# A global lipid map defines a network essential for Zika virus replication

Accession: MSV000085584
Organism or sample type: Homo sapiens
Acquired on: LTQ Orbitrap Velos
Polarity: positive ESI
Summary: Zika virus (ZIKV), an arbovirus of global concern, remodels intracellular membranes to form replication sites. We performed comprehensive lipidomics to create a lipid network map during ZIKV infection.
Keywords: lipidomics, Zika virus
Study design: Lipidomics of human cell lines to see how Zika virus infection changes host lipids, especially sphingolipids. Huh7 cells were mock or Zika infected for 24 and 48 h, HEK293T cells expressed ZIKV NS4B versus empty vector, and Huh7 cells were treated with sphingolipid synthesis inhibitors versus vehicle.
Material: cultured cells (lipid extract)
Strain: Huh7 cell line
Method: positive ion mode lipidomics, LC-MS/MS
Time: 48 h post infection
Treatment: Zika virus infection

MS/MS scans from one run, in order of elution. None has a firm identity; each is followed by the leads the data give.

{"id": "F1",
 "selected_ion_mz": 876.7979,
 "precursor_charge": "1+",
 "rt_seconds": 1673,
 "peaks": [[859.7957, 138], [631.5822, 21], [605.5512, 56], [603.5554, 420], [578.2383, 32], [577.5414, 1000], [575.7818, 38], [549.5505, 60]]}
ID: Ion formula C55H106NO6+; adduct and structure open. Class: Glycerolipids. A better scan would help confirm this.
Peaks: 603.5554 C36H75O6+; 605.5512 C39H73O4+; 859.7957 C55H105NO5+•

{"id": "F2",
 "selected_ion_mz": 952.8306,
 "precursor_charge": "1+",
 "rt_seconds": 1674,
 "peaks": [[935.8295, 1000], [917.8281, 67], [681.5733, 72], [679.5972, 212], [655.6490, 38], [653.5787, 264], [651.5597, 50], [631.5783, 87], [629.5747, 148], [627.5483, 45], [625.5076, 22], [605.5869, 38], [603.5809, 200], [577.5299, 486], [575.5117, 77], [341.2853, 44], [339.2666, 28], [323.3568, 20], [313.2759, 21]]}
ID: Ion formula probably C61H110NO6+.

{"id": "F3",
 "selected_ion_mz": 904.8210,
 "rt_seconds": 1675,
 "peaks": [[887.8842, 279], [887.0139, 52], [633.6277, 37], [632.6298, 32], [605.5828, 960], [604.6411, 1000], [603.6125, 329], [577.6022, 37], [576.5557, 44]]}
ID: Ion formula probably C57H108NO6+. What was isolated is the M+2 isotope of that ion.

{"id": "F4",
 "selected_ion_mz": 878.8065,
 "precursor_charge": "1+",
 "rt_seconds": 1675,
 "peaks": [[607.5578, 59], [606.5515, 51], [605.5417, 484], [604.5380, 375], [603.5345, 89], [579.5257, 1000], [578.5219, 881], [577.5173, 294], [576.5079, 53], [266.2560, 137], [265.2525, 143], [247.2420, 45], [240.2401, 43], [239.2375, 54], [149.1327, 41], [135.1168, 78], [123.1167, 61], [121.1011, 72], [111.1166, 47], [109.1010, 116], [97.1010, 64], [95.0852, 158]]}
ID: Ion formula probably C55H106NO6+. What was isolated is the M+2 isotope of that ion.

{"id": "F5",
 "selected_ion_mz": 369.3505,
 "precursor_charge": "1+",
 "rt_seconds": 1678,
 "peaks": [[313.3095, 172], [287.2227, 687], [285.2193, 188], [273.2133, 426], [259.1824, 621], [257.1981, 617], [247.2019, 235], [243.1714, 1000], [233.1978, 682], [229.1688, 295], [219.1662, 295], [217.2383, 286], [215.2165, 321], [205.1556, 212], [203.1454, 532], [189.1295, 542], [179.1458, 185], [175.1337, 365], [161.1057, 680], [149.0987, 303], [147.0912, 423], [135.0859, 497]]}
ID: Ion formula C27H45+; adduct and structure open. A better scan would help confirm this. Some main peaks are unassigned, so the spectrum may be mixed.

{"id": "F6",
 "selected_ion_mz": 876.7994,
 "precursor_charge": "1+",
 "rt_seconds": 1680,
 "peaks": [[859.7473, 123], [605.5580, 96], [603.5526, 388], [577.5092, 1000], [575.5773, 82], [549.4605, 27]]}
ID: Ion formula C55H106NO6+; adduct and structure open. A better scan would help confirm this.

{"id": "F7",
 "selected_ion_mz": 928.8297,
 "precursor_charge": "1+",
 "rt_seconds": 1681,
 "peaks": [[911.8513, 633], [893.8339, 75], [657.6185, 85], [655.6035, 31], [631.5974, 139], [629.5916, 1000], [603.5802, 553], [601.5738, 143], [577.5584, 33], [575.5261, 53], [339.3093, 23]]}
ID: Ion formula probably C59H110NO6+. A better scan would help confirm this.

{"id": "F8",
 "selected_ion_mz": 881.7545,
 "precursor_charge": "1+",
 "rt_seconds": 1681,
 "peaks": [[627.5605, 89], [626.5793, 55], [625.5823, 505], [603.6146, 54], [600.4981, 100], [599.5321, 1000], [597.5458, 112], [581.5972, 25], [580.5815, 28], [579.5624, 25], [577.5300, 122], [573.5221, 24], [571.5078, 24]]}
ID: Ion formula C55H102NaO6+; adduct and structure open. A better scan would help confirm this.

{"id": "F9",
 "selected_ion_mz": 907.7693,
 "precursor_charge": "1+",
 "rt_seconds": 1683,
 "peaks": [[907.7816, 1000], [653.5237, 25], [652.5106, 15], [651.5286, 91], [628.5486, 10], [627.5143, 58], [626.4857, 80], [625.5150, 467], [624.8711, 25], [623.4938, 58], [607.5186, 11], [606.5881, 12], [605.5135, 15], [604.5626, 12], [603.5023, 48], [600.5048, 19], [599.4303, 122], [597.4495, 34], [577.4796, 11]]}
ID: Ion formula probably C57H104NaO6+.
Peaks: 597.4495 C36H62NaO5+; 599.4303 C35H60NaO6+; 625.5150 C39H70NaO4+; 626.4857 C38H67NaO5+•; 907.7816 C57H104NaO6+ (precursor)

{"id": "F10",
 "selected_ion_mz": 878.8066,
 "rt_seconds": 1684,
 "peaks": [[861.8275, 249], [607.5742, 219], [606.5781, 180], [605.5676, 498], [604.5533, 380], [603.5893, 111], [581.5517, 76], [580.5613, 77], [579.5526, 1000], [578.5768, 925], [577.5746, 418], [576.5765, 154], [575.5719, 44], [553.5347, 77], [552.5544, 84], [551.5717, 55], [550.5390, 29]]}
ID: Ion formula C55H106NO6+; adduct and structure open. What was isolated is the M+2 isotope of that ion.

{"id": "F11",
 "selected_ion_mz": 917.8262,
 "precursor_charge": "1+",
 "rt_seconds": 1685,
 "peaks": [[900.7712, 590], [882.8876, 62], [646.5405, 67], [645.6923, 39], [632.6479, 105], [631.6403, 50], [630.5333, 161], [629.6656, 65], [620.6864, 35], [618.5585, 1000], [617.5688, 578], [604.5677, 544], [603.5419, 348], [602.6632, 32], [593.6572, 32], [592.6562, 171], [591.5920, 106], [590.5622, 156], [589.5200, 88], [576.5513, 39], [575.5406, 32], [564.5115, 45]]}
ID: Ion formula probably C57H109N2O6+. Another ion of the same compound would help confirm this.
Peaks: 589.5200 C38H69O4+; 604.5677 C39H74NO3+; 617.5688 C37H77O6+; 618.5585 C40H74O4+•; 630.5333 C39H70N2O4+•; 631.6403 C43H83O2+; 646.5405 C40H72NO5+

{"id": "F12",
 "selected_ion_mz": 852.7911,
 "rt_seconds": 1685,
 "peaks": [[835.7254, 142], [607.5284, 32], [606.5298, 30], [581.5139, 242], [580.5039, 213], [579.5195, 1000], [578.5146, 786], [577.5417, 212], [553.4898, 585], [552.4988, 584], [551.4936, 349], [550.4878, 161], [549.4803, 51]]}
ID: Ion formula probably C53H104NO6+. What was isolated is the M+2 isotope of that ion.

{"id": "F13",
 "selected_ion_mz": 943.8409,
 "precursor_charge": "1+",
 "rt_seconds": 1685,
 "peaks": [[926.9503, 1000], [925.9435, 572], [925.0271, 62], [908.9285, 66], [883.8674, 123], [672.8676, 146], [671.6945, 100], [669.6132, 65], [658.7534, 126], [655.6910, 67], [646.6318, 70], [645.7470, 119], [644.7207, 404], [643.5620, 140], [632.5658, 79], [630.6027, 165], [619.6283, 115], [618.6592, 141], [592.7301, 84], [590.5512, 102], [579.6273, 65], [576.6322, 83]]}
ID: Ion formula probably C59H111N2O6+. Another ion of the same compound would help confirm this.

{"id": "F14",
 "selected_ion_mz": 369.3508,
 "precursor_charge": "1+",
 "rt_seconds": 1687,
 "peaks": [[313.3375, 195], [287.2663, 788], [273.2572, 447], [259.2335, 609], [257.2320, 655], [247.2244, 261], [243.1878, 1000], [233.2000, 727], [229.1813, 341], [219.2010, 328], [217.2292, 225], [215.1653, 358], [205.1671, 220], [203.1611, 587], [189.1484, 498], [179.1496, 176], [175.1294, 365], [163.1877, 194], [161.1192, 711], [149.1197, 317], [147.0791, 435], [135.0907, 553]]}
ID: Ion formula probably C27H45+. A better scan would help confirm this. Some main peaks are unassigned, so the spectrum may be mixed.

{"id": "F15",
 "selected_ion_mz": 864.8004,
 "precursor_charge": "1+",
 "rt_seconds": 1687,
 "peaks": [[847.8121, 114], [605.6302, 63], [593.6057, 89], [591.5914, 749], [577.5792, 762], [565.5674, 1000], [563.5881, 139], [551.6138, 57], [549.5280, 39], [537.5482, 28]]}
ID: Ion formula C54H106NO6+; adduct and structure open. A better scan would help confirm this.

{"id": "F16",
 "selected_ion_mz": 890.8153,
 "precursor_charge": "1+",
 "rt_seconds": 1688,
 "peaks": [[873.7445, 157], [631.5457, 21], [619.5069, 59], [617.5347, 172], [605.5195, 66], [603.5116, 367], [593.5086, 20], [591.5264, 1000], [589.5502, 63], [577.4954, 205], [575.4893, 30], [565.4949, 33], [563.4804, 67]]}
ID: Ion formula C56H108NO6+; adduct and structure open. A better scan would help confirm this.

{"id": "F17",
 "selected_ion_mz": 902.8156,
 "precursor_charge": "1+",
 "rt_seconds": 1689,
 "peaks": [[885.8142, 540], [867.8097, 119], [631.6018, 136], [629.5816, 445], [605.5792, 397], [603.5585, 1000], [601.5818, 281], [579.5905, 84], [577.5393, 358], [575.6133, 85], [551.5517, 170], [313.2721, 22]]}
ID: Ion formula C57H108NO6+; adduct and structure open. A better scan would help confirm this.
Peaks: 575.6133 C40H79O+; 601.5818 C40H75NO2+•; 603.5585 C39H73NO3+•; 631.6018 C42H79O3+; 885.8142 C57H107NO5+•

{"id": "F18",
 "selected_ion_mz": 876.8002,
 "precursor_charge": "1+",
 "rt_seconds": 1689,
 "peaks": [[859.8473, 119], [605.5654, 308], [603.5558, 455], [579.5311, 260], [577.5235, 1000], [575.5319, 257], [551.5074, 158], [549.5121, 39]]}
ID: Ion formula C55H106NO6+; adduct and structure open. A better scan would help confirm this.

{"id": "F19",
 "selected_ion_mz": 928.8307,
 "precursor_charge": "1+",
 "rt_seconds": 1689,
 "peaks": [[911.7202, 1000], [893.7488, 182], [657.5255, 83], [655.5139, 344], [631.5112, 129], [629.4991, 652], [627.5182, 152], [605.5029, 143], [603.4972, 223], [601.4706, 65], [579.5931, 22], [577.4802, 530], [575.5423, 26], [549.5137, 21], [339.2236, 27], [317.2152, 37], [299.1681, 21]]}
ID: Ion formula probably C59H110NO6+.

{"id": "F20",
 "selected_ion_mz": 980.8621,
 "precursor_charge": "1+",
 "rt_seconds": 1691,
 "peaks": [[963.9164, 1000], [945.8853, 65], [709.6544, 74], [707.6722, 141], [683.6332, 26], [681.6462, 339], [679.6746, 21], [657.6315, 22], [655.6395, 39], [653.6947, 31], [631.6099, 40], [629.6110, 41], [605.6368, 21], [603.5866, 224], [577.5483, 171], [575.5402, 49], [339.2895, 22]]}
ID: Ion formula probably C63H114NO6+. Some main peaks are unassigned, so the spectrum may be mixed.

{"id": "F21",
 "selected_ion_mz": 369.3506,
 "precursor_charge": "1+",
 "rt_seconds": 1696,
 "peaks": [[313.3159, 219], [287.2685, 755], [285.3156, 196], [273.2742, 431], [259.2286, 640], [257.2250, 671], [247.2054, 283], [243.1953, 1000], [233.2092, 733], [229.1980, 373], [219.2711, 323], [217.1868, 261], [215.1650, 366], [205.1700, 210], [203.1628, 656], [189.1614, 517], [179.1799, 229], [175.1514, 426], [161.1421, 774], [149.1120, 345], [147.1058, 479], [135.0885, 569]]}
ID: Ion formula probably C27H45+. A better scan would help confirm this. Some main peaks are unassigned, so the spectrum may be mixed.

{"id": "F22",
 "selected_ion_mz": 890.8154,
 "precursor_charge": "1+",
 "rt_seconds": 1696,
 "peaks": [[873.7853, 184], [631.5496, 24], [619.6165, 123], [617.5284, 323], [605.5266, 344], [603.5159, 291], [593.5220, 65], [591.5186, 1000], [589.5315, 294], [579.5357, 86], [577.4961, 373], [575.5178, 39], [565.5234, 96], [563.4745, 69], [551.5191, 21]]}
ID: Ion formula C56H108NO6+; adduct and structure open. A better scan would help confirm this.
